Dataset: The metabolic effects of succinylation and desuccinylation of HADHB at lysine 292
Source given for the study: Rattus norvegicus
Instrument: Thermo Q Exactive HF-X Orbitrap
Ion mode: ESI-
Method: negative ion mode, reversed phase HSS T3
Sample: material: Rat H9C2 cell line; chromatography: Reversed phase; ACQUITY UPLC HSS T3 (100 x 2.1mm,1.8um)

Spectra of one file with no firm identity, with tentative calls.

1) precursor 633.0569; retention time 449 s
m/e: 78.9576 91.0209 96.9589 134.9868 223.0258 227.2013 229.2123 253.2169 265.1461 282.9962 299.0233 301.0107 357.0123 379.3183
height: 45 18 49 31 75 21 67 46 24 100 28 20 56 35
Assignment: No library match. Formula: undetermined.

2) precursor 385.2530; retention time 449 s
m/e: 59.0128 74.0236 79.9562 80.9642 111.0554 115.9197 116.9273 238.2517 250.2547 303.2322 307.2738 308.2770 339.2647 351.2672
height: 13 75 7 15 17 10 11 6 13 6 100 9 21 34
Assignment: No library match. Formula: undetermined. By mass alone: 111.0554 C5H7N2O-, 74.0236 C2H4NO2-, 59.0128 C2H3O2-. Possible markers: 74.0236 (glycinate).

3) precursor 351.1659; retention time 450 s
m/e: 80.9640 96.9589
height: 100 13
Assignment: Ion formula probably C19H27O4S-.
Assigned peaks: 80.9640: HO3S- | 96.9589: HO4S-

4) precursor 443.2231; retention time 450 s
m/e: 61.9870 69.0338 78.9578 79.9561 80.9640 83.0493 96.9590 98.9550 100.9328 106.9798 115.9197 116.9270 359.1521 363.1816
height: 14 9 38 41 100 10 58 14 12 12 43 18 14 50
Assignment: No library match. Formula: undetermined.

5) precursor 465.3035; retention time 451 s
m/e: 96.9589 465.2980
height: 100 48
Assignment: Tentatively cholesterol sulfate, CC(C)CCCC(C)C1CCC2C3CC=C4CC(OS(=O)(=O)O)CCC4(C)C3CCC12C or a related isomer (C27H46O4S, [M-H]-).
Ranked candidates for C27H46O4S [M-H]-: cholesterol sulfate, CC(C)CCCC(C)C1CCC2C3CC=C4CC(OS(=O)(=O)O)CCC4(C)C3CCC12C: 48% | 5a-cholest-7-en-3b-ol sulfate, CC(C)CCCC(C)C1CCC2C3=CCC4CC(OS(=O)(=O)O)CCC4(C)C3CCC21C: 4% | other: 48%
Assigned peaks: 96.9589: HO4S- | 465.2980: C27H45O4S- precursor

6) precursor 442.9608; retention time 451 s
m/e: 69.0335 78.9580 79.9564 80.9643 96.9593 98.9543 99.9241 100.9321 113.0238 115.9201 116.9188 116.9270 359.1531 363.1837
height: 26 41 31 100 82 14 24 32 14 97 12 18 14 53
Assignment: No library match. Formula: undetermined. By mass alone: 113.0238 C5H5O3-.

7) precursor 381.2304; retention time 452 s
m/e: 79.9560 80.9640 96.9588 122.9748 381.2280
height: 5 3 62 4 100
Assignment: Tentatively 2-(2-tetradecoxyethoxy)ethyl hydrogen sulfate, CCCCCCCCCCCCCCOCCOCCOS(=O)(=O)O or a related isomer (C18H38O6S, [M-H]-). Likely class: Organic sulfuric acids and derivatives.
Ranked candidates for C18H38O6S [M-H]-: 2-(2-tetradecoxyethoxy)ethyl hydrogen sulfate, CCCCCCCCCCCCCCOCCOCCOS(=O)(=O)O: 60% | other: 40%
Assigned peaks: 80.9640: HO3S- | 96.9588: HO4S- | 122.9748: C2H3O4S- | 381.2280: C18H37O6S- precursor

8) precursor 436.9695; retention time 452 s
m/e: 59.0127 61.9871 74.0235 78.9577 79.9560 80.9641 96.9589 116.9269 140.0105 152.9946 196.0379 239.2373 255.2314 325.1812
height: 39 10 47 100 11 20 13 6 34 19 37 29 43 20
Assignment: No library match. Formula: undetermined. By mass alone: 74.0235 C2H4NO2-, 59.0127 C2H3O2-. Possible markers: 74.0235 (glycinate).

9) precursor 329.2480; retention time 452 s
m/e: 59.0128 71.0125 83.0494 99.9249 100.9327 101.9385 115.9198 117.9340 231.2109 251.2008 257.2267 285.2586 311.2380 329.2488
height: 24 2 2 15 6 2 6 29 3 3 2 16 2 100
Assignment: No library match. Formula: undetermined. By mass alone: 83.0494 C5H7O-, 59.0128 C2H3O2-.

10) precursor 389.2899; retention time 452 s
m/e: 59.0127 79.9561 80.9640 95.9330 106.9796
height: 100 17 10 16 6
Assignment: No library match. Ranked ion formulas (unconfirmed): C21H41O6-, score 0.29. By mass alone: 59.0127 C2H3O2-.

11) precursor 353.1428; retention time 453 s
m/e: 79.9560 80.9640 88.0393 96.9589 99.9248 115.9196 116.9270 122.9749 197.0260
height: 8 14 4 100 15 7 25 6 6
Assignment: Likely 19-nortestosterone sulfate, CC12CCC3C4CCC(=O)C=C4CCC3C1CCC2OS(=O)(=O)O (C18H26O5S, [M-H]-).
Ranked candidates for C18H26O5S [M-H]-: 19-nortestosterone sulfate, CC12CCC3C4CCC(=O)C=C4CCC3C1CCC2OS(=O)(=O)O: 72% | CC12CCC3C4=C(CCC3C1CCC2=O)CC(OS(=O)(=O)O)CC4: 5% | other: 23%
Assigned peaks: 80.9640: HO3S- | 96.9589: HO4S- hydrogen sulfate | 122.9749: C2H3O4S- | 197.0260: C9H9O3S-

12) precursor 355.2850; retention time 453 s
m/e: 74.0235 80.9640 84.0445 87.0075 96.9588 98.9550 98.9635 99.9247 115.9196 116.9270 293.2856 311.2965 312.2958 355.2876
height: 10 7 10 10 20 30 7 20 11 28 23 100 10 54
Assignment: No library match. Formula: undetermined. By mass alone: 87.0075 C3H3O3-, 84.0445 C4H6NO-, 74.0235 C2H4NO2-.

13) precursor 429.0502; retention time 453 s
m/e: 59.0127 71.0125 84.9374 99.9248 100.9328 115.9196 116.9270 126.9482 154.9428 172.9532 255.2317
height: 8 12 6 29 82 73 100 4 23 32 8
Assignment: Reads as inorganic or metal-containing ion.

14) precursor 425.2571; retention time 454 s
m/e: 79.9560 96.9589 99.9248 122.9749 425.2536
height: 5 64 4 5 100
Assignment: Tentatively 2-[2-(2-tetradecoxyethoxy)ethoxy]ethyl hydrogen sulfate, CCCCCCCCCCCCCCOCCOCCOCCOS(=O)(=O)O or a related isomer (C20H42O7S, [M-H]-).
Ranked candidates for C20H42O7S [M-H]-: 2-[2-(2-tetradecoxyethoxy)ethoxy]ethyl hydrogen sulfate, CCCCCCCCCCCCCCOCCOCCOCCOS(=O)(=O)O: 51% | other: 49%
Assigned peaks: 96.9589: HO4S- | 122.9749: C2H3O4S- | 425.2536: C20H41O7S- precursor

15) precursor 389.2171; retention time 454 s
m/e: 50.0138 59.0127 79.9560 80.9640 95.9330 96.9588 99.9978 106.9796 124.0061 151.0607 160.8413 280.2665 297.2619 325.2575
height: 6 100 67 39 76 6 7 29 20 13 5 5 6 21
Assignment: Ion formula probably C19H33O8-.

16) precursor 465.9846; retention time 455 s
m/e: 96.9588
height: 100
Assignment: Reads as inorganic or metal-containing ion.

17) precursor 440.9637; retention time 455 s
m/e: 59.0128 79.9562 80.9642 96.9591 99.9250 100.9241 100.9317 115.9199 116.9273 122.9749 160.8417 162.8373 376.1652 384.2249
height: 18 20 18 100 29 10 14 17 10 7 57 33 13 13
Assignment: Reads as inorganic or metal-containing ion.

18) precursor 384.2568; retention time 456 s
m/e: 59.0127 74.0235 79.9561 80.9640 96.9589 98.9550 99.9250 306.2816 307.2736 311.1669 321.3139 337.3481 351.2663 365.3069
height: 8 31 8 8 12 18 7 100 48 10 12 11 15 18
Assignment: Ion C21H38NO3S-, likely [M-H]- of C21H39NO3S; structure open.

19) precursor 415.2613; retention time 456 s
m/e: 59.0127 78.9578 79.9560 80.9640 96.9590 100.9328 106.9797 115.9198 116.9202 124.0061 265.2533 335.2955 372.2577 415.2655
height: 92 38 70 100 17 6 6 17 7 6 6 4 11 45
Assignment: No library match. Ranked ion formulas (unconfirmed): C21H39N2O4S-, score 0.11. By mass alone: 59.0127 C2H3O2-.

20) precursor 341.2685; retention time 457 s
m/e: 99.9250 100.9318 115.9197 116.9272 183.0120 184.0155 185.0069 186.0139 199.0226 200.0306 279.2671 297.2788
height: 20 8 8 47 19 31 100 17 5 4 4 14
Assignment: Ion C20H37O4-, likely [M-H]- of C20H38O4; structure open.

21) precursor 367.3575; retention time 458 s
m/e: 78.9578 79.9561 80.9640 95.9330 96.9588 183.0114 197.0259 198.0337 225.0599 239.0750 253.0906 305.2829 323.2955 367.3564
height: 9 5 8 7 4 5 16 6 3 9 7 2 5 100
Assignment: Ion formula probably C24H47O2-.

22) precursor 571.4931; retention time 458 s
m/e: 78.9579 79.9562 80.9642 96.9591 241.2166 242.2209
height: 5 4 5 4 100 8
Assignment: Composition C34H67O6-; not identified further.

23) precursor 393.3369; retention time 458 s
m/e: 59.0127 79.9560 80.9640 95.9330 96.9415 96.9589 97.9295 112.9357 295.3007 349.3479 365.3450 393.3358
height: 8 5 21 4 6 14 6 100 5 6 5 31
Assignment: Ion formula probably C25H45O3-. Some main peaks are unassigned, so the spectrum may be mixed.

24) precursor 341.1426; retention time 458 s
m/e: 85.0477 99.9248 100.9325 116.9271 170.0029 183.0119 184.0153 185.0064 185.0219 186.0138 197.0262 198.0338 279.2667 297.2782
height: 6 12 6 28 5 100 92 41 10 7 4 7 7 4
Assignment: Ion formula probably C17H25O5S-.

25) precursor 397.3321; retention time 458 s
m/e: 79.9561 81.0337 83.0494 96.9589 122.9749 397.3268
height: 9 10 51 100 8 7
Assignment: Composition C24H45O4-; not identified further.

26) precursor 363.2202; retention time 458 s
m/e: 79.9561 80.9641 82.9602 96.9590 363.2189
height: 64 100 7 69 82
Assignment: Ion C18H35O5S-, likely [M-H]- of C18H36O5S; structure open.
Ranked candidates for C18H36O5S [M-H]-: 2-hydroxy-3-oxooctadecane-2-sulfonic acid, CCCCCCCCCCCCCCCC(=O)C(C)(O)S(=O)(=O)O: 11% | CCCCCCCCCCCCCCCC(=O)C(O)CS(=O)(=O)O (in silico): 5% | 2-sulfooctadecanoic acid, CCCCCCCCCCCCCCCCC(C(=O)O)S(=O)(=O)O: 4% | other: 80%
Assigned peaks: 80.9641: HO3S- | 96.9590: HO4S- | 363.2189: C18H35O5S- precursor

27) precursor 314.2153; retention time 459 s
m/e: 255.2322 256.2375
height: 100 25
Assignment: Ion formula probably C17H32NO2S-.

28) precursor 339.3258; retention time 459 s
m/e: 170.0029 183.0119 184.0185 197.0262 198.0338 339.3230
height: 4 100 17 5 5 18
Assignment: Ion formula probably C22H43O2-.

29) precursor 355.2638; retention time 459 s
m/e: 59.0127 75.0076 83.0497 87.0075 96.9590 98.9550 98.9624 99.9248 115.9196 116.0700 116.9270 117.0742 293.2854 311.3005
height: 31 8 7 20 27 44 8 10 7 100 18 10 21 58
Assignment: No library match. Formula: undetermined. By mass alone: 87.0075 C3H3O3-, 83.0497 C5H7O-, 75.0076 C2H3O3-, 59.0127 C2H3O2-.
